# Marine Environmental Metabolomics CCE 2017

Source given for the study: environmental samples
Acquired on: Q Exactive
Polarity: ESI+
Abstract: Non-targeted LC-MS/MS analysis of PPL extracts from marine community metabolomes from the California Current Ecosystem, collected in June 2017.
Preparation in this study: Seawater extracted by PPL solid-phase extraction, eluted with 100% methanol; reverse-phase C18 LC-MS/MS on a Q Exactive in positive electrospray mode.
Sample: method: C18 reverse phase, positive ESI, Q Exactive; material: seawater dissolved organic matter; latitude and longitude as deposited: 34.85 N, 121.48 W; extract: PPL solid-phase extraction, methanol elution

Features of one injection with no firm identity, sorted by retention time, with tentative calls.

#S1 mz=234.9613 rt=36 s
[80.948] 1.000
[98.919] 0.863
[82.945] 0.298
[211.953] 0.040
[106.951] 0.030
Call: Likely inorganic or metal-containing ion.

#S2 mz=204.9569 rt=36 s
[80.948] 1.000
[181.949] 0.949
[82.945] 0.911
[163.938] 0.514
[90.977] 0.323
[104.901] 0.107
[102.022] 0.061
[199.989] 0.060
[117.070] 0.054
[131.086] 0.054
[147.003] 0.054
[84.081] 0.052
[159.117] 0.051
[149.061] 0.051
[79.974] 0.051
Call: Likely inorganic or metal-containing ion.

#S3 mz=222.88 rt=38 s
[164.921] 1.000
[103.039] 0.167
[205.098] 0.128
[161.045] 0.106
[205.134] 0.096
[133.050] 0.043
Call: No annotation.

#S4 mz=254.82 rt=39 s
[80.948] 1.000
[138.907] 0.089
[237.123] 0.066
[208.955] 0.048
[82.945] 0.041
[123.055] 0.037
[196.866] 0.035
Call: Likely inorganic or metal-containing ion.

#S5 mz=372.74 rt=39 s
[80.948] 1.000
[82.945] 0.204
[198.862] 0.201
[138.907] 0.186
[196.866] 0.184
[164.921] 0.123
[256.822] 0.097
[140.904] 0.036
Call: Likely inorganic or metal-containing ion.

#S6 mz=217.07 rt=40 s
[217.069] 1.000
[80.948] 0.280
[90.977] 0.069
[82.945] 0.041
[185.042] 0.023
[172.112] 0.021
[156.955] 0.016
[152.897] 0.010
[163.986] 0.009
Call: Likely inorganic or metal-containing ion.

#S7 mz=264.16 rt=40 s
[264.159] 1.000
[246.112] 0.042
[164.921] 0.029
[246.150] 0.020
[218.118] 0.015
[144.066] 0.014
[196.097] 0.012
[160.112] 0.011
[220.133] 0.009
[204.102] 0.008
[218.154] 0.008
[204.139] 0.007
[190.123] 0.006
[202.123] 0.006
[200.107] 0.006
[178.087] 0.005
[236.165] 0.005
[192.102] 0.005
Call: Small ions: 160.112 C11H14N+, 144.066 C6H10NO3+.

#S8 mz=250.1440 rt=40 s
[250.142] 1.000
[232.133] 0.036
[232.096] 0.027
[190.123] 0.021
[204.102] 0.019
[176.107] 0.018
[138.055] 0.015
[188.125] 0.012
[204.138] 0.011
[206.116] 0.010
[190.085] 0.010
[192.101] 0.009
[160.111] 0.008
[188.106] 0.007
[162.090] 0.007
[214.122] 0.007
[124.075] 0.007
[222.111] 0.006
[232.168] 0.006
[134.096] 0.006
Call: Small ions: 138.055 C7H8NO2+, 134.096 C9H12N+.

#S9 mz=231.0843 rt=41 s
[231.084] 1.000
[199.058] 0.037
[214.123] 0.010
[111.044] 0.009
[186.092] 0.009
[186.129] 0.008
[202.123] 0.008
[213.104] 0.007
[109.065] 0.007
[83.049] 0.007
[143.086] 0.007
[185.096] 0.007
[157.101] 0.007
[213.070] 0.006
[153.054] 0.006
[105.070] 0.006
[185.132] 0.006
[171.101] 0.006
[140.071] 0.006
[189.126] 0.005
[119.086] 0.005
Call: Small ions: 143.086 C11H11+, 140.071 C7H10NO2+, 105.070 C8H9+.

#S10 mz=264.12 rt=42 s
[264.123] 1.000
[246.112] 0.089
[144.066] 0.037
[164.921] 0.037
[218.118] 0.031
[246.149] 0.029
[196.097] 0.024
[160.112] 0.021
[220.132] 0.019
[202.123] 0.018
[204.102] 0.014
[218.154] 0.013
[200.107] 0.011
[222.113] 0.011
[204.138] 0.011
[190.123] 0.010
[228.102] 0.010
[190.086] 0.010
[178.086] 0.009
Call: Small ions: 144.066 C6H10NO3+.

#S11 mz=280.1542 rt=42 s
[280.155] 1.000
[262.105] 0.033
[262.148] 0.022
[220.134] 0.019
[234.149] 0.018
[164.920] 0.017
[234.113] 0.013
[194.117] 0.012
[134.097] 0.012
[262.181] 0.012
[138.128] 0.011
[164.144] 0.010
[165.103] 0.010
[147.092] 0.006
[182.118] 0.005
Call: Small ions: 164.144 C11H18N+, 147.092 C9H11N2+, 138.128 C9H16N+, 134.097 C9H12N+.

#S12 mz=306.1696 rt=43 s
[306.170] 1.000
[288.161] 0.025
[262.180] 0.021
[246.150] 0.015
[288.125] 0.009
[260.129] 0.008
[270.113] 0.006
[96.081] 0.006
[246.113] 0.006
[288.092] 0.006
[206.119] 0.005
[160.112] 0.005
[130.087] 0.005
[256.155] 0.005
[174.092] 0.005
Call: Small ions: 160.112 C11H14N+, 96.081 C6H10N+.

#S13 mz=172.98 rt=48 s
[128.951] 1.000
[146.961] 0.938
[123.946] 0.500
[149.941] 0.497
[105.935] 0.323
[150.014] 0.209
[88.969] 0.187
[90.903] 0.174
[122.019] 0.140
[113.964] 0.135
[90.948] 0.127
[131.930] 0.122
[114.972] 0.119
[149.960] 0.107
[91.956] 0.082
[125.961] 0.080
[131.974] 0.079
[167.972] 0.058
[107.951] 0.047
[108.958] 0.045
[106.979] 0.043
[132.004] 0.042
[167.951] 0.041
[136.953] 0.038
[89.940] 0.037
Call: Likely inorganic or metal-containing ion.

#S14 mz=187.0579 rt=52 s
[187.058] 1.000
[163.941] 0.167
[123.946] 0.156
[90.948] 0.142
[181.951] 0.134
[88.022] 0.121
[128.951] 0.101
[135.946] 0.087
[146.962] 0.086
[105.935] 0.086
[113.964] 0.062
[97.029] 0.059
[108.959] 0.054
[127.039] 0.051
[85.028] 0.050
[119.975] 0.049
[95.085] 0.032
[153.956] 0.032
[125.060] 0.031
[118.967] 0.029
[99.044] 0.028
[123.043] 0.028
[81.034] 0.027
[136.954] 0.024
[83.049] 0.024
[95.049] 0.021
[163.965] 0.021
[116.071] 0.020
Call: No annotation.

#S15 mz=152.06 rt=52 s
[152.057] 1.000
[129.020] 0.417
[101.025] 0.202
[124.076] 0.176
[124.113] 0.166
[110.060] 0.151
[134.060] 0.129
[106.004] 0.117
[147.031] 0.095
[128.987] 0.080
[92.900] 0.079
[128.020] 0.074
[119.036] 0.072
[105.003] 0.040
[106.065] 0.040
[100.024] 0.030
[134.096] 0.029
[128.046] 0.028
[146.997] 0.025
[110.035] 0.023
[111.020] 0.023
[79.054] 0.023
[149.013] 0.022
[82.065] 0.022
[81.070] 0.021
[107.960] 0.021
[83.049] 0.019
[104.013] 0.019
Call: Small ions: 110.060 C6H8NO+, 106.065 C7H8N+, 82.065 C5H8N+, 79.054 C6H7+.

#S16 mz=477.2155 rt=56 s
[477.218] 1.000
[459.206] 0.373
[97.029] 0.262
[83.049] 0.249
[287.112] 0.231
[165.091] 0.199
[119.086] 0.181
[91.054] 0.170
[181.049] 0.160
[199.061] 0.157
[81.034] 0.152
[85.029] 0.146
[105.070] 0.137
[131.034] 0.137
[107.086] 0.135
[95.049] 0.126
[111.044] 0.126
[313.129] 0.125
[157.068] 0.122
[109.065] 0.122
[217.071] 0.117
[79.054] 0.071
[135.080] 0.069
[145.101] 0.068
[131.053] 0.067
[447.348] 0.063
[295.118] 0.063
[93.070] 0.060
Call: Small ions: 165.091 C10H13O2+, 135.080 C9H11O+, 131.034 C5H7O4+, 119.086 C9H11+, 111.044 C6H7O2+, 109.065 C7H9O+, 107.086 C8H11+, 105.070 C8H9+, 97.029 C5H5O2+, 95.049 C6H7O+, 93.070 C7H9+, 91.054 C7H7+, 85.029 C4H5O2+, 83.049 C5H7O+, 81.034 C5H5O+, 79.054 C6H7+.

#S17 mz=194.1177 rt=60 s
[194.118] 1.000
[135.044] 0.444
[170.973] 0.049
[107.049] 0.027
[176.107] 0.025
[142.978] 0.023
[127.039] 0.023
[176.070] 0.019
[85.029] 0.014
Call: Small ions: 107.049 C7H7O+.

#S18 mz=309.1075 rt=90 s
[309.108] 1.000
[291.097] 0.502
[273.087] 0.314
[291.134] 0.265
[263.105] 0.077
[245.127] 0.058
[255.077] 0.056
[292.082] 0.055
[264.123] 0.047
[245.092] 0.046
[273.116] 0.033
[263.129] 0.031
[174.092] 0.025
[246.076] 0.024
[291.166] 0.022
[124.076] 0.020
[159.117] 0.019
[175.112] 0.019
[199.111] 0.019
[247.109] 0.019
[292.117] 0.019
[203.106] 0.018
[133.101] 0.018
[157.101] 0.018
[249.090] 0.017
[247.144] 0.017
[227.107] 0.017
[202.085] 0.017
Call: No confident match or formula.

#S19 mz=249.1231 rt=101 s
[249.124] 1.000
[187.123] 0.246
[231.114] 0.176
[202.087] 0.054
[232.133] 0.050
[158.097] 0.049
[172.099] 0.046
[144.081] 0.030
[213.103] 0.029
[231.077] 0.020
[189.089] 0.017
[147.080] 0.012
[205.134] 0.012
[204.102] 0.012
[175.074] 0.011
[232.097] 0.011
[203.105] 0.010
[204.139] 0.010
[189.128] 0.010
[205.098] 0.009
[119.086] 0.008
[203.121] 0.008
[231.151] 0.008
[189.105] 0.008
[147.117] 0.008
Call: Small ions: 158.097 C11H12N+, 144.081 C10H10N+.
